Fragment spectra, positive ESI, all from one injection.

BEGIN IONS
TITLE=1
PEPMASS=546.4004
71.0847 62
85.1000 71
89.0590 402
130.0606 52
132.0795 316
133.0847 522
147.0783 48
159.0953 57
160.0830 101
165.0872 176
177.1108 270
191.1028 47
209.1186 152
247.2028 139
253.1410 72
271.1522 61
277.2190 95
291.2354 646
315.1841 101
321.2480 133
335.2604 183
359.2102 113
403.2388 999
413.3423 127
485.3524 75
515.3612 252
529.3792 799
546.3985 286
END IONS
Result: Ion formula C29H56NO8+; adduct and structure open. Retention time: 0.6 min.

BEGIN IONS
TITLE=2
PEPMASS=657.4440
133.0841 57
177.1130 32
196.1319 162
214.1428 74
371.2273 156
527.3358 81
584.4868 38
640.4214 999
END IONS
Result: Tentatively Enniatin B, CC(C)C1OC(=O)C(C(C)C)N(C)C(=O)C(C(C)C)OC(=O)C(C(C)C)N(C)C(=O)C(C(C)C)OC(=O)C(C(C)C)N(C)C1=O (C33H57N3O9, [M+NH4]+). Retention time: 0.6 min.

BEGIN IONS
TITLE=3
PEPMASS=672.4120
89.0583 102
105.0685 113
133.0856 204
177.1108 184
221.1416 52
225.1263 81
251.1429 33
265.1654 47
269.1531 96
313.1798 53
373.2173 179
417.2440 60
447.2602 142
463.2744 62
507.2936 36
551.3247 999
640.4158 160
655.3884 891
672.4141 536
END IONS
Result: Mass differences fit NH3 to 655.3884. Formula candidates: C35H64NO7P2+ 0.54. Assuming C35H64NO7P2+: peaks explained: 655.3884 C35H61O7P2+, 551.3247 C27H53O7P2+, 269.1531 C18H21O2+, 225.1263 C16H17O+, 105.0685 C8H9+. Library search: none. Retention time: 0.6 min.

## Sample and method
Preparation in this study: UPLC-QTOF-MS of vinegar, positive mode.
Study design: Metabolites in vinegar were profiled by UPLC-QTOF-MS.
Method: positive mode UPLC-QTOF
Run type: pooled QC
Dataset: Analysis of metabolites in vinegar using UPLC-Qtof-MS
Keywords: vinegar
